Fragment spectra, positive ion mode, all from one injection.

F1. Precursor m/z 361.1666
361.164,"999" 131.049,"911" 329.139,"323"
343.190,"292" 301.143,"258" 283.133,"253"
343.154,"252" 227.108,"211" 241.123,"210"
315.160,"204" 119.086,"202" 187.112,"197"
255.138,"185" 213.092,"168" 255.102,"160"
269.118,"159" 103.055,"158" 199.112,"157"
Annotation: C20H25O6+; most likely C20H24O6 as [M+H]+. No structure assigned. Confidence 0.72. tR 4.5 min.
Peak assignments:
- 103.055 C8H7+
- 119.086 C9H11+
- 131.049 C9H7O+
- 187.112 C13H15O+
- 199.112 C14H15O+
- 213.092 C14H13O2+
- 227.108 C15H15O2+
- 241.123 C16H17O2+
- 255.102 C16H15O3+
- 255.138 C17H19O2+
- 269.118 C17H17O3+ loss of C3H8O3
- 283.133 C18H19O3+ loss of C2H6O3
- 301.143 C18H21O4+ loss of C2H4O2
- 315.160 C19H23O4+ loss of CH2O2
- 329.139 C19H21O5+ loss of CH4O
- 343.154 C20H23O5+ loss of H2O
- 361.164 C20H25O6+ (precursor)

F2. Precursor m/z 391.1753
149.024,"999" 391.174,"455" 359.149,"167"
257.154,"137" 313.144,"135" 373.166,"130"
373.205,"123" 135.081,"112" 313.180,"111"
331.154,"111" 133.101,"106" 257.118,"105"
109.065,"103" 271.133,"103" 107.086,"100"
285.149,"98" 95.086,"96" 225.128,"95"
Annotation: C21H27O7+; most likely C21H26O7 as [M+H]+. No structure assigned. Confidence 0.74. tR 4.5 min.
Peak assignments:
- 95.086 C7H11+
- 107.086 C8H11+
- 109.065 C7H9O+
- 133.101 C10H13+
- 135.081 C9H11O+
- 149.024 C8H5O3+
- 225.128 C16H17O+
- 257.118 C16H17O3+
- 257.154 C17H21O2+
- 271.133 C17H19O3+
- 285.149 C18H21O3+
- 313.144 C19H21O4+ loss of C2H6O3
- 313.180 C20H25O3+ loss of CH2O4
- 331.154 C19H23O5+ loss of C2H4O2
- 359.149 C20H23O6+ loss of CH4O
- 373.166 C21H25O6+ loss of H2O
- 391.174 C21H27O7+ (precursor)

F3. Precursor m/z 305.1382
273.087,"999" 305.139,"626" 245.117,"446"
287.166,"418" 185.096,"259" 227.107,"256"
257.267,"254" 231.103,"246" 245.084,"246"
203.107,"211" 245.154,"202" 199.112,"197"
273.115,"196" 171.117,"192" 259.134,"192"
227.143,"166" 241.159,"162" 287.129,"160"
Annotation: The ion is C17H21O5+. Confidence 0.99. tR 4.5 min.
Peak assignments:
- 171.117 C13H15+
- 185.096 C13H13O+
- 199.112 C14H15O+
- 203.107 C13H15O2+
- 227.107 C15H15O2+ loss of C2H6O3
- 227.143 C16H19O+ loss of CH2O4
- 231.103 C14H15O3+ loss of C3H6O2
- 245.084 C14H13O4+ loss of C3H8O
- 245.117 C15H17O3+ loss of C2H4O2
- 259.134 C16H19O3+ loss of CH2O2
- 273.115 C16H17O4+ loss of CH4O
- 287.129 C17H19O4+ loss of H2O
- 305.139 C17H21O5+ (precursor)

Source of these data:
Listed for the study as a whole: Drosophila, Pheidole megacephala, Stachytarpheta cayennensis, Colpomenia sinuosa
Instrument: Q Exactive
Latitude and longitude as deposited: 21.62 N, 158.01 W
Material: seawater dissolved organic matter
Method: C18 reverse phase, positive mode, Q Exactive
Extract: methanol (100%)
Study: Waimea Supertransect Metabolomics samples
